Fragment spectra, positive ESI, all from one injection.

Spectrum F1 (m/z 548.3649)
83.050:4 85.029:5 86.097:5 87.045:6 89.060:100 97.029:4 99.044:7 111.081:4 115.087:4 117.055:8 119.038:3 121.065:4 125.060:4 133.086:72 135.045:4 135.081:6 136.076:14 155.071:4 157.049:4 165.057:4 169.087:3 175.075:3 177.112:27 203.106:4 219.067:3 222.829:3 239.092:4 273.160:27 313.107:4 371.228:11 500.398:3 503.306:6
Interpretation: Ion C24H54NO12+, likely [M+NH4]+ of C24H50O12; structure open. This scan alone may not settle the call. It comes off at 4.3 min.
Fragment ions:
- 503.306 C22H47O12+ (C2H7N lost)
- 371.228 C16H35O9+
- 203.106 C13H15O2+
- 177.112 C8H17O4+
- 135.081 C9H11O+
- 133.086 C6H13O3+
- 125.060 C7H9O2+
- 121.065 C8H9O+
- 117.055 C5H9O3+
- 111.081 C7H11O+
- 99.044 C5H7O2+
- 97.029 C5H5O2+
- 89.060 C4H9O2+
- 87.045 C4H7O2+
- 85.029 C4H5O2+

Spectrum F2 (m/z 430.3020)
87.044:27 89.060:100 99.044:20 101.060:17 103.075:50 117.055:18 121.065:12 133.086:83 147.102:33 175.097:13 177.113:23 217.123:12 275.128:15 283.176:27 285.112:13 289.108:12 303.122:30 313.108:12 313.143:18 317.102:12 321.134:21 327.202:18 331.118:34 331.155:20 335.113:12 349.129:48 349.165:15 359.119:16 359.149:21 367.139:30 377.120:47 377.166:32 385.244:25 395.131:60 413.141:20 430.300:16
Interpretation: Ion C19H44NO9+, likely [M+NH4]+ of C19H40O9; structure open. It comes off at 4.2 min.

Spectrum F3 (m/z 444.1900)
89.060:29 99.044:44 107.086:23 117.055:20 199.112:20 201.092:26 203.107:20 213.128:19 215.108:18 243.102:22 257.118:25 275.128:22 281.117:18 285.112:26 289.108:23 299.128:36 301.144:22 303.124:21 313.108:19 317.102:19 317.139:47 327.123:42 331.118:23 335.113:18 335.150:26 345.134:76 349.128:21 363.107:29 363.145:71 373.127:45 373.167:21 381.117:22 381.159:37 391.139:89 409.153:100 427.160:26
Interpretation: Mass differences fit H2O + NH3 to 409.153. Small ions: 117.055 C5H9O3+, 107.086 C8H11+, 99.044 C5H7O2+, 89.060 C4H9O2+. Formula: undetermined. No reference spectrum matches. It comes off at 4.2 min.

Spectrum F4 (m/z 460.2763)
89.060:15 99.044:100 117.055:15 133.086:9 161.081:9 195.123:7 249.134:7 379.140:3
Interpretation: Ion C19H42NO11+, likely [M+NH4]+ of C19H38O11; structure open. It comes off at 4.1 min.
Possible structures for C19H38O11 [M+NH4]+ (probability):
- O=C(O)CCOCCOCCOCCOCCOCCOCCOCCOCCO 0.30
- O=C(CCOCCOCCOCCOCCOCCOCCOCCO)OCCO (in silico) 0.08
- none of these 0.62
Fragment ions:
- 249.134 C11H21O6+
- 195.123 C8H19O5+
- 161.081 C7H13O4+
- 133.086 C6H13O3+
- 117.055 C5H9O3+
- 99.044 C5H7O2+
- 89.060 C4H9O2+

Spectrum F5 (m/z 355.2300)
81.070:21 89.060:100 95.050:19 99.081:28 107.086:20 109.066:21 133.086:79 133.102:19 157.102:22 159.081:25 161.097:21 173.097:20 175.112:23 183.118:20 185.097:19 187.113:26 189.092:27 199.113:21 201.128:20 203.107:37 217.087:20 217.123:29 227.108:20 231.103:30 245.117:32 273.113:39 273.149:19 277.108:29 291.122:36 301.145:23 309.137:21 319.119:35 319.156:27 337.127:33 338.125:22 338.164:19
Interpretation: Small ions: 133.086 C6H13O3+, 107.086 C8H11+, 99.081 C6H11O+, 89.060 C4H9O2+, 81.070 C6H9+. Formula: undetermined. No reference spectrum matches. It comes off at 4.2 min.

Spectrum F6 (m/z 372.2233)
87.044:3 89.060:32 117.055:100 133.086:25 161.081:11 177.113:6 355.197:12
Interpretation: [M+NH4]+ of C15H30O9, probably COC(=O)COCCOCCOCCOCCOCCOCCO. It comes off at 4.1 min.
Possible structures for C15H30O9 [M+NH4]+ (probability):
- COC(=O)COCCOCCOCCOCCOCCOCCO 0.73
- O=C(O)CCOCCOCCOCCOCCOCCOCCO 0.05
- none of these 0.22
Fragment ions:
- 355.197 C15H31O9+ (NH3 lost)
- 177.113 C8H17O4+
- 161.081 C7H13O4+
- 133.086 C6H13O3+
- 117.055 C5H9O3+
- 89.060 C4H9O2+

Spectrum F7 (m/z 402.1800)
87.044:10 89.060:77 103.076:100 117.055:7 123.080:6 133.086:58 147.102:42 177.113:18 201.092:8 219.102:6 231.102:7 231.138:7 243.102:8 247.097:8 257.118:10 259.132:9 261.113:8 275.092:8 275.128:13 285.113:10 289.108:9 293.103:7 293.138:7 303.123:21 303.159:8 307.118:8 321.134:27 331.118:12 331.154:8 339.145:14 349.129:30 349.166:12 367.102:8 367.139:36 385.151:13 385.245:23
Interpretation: Likely calcium adduct ion: CaC17H32NO7+. This scan alone may not settle the call. It comes off at 4.3 min.

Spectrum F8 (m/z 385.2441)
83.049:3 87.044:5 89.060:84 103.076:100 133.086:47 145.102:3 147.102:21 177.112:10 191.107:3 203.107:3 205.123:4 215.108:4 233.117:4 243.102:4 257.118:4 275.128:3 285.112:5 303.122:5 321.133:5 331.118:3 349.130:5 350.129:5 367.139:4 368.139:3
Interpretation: [M+H]+ of C17H36O9; best candidate, uncertain: COCCOCCOCCOCCOCCOCCOCCOCCO. It comes off at 4.2 min.
Possible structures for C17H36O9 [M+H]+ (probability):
- COCCOCCOCCOCCOCCOCCOCCOCCO 0.63
- none of these 0.37
Fragment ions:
- 177.112 C8H17O4+
- 147.102 C7H15O3+
- 133.086 C6H13O3+
- 103.076 C5H11O2+
- 89.060 C4H9O2+
- 87.044 C4H7O2+

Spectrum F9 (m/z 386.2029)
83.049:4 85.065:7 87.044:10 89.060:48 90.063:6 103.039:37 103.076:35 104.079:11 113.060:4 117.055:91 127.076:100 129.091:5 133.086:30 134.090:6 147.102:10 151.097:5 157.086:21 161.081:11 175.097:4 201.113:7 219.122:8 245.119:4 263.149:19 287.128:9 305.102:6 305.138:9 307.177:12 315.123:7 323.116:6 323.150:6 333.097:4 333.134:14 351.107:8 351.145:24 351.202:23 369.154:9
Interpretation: Tentative composition C15H32NO10+. It comes off at 4.2 min.
Fragment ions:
- 263.149 C12H23O6+
- 219.122 C10H19O5+
- 201.113 C10H17O4+
- 175.097 C8H15O4+
- 161.081 C7H13O4+
- 157.086 C8H13O3+
- 151.097 C6H15O4+
- 147.102 C7H15O3+
- 133.086 C6H13O3+
- 129.091 C7H13O2+
- 127.076 C7H11O2+
- 117.055 C5H9O3+
- 113.060 C6H9O2+
- 103.076 C5H11O2+
- 103.039 C4H7O3+
- 89.060 C4H9O2+
- 87.044 C4H7O2+
- 85.065 C5H9O+
- 83.049 C5H7O+

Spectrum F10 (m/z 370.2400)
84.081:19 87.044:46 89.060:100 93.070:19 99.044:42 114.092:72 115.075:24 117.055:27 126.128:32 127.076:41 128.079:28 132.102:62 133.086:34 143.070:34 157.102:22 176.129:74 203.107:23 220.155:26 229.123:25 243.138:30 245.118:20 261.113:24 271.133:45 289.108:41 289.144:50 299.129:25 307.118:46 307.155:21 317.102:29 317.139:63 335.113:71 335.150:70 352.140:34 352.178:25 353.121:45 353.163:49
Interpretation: Small ions: 157.102 C12H13+, 143.070 C7H11O3+, 133.086 C6H13O3+, 132.102 C6H14NO2+, 127.076 C7H11O2+, 126.128 C8H16N+, 117.055 C5H9O3+, 115.075 C6H11O2+, 114.092 C6H12NO+, 99.044 C5H7O2+, 93.070 C7H9+, 89.060 C4H9O2+, 87.044 C4H7O2+, 84.081 C5H10N+. Formula: undetermined. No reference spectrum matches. It comes off at 4.2 min.

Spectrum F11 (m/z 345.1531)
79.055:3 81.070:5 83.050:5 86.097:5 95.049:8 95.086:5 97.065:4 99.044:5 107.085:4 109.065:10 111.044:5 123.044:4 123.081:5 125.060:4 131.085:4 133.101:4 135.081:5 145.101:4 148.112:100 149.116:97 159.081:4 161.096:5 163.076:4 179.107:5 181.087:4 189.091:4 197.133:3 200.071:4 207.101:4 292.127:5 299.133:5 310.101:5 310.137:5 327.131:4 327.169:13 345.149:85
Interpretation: Tentative composition C14H26NaO8+. This ion alone may not settle the call. It comes off at 4.2 min.

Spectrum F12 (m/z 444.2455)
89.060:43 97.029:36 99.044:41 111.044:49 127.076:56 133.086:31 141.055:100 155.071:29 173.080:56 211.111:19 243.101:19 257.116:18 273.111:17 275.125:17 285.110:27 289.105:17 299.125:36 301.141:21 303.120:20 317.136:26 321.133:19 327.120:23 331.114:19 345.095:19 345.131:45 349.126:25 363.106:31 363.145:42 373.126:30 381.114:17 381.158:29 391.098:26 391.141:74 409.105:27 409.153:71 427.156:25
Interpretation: Tentative composition C18H38NO11+. This scan alone may not settle the call. It comes off at 4.2 min.

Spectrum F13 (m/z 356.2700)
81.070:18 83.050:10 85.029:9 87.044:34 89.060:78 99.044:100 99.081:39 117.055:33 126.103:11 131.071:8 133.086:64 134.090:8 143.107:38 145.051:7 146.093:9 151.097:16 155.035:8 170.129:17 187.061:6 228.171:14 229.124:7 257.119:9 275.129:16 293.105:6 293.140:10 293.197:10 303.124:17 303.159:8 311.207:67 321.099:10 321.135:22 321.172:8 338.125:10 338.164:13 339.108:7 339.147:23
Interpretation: Small ions: 170.129 C8H16N3O+, 151.097 C6H15O4+, 143.107 C8H15O2+, 133.086 C6H13O3+, 126.103 C6H12N3+, 117.055 C5H9O3+, 99.081 C6H11O+, 99.044 C5H7O2+, 89.060 C4H9O2+, 87.044 C4H7O2+, 85.029 C4H5O2+, 83.050 C5H7O+, 81.070 C6H9+. Formula: undetermined. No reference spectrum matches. It comes off at 4.2 min.

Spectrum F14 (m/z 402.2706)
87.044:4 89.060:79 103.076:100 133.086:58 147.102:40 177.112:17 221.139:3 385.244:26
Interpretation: [M+NH4]+ of C17H36O9, probably COCCOCCOCCOCCOCCOCCOCCOCCO. It comes off at 4.2 min.
Possible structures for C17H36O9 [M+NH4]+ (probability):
- COCCOCCOCCOCCOCCOCCOCCOCCO 0.77
- none of these 0.23
Fragment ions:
- 385.244 C17H37O9+ (NH3 lost)
- 177.112 C8H17O4+
- 147.102 C7H15O3+
- 133.086 C6H13O3+
- 103.076 C5H11O2+
- 89.060 C4H9O2+

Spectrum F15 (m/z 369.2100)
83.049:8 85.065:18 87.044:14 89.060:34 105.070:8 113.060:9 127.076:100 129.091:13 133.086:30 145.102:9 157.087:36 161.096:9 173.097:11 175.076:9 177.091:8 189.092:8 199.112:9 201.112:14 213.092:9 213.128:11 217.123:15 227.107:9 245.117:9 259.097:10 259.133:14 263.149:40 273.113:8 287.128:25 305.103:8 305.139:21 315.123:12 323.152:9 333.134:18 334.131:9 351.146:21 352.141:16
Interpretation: Small ions: 145.102 C11H13+, 133.086 C6H13O3+, 129.091 C7H13O2+, 127.076 C7H11O2+, 113.060 C6H9O2+, 105.070 C8H9+, 89.060 C4H9O2+, 87.044 C4H7O2+, 85.065 C5H9O+, 83.049 C5H7O+. Formula: undetermined. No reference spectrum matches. It comes off at 4.2 min.

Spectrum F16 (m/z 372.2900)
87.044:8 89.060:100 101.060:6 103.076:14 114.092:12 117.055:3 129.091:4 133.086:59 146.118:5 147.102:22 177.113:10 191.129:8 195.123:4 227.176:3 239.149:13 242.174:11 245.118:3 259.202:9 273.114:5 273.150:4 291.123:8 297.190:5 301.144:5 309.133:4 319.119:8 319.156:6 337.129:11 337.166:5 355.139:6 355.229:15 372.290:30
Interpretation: Small ions: 147.102 C7H15O3+, 133.086 C6H13O3+, 114.092 C6H12NO+, 103.076 C5H11O2+, 101.060 C5H9O2+, 89.060 C4H9O2+, 87.044 C4H7O2+. Formula: undetermined. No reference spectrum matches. It comes off at 4.2 min.

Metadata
Source given for the study: environmental samples
Mass spectrometer: Q Exactive
This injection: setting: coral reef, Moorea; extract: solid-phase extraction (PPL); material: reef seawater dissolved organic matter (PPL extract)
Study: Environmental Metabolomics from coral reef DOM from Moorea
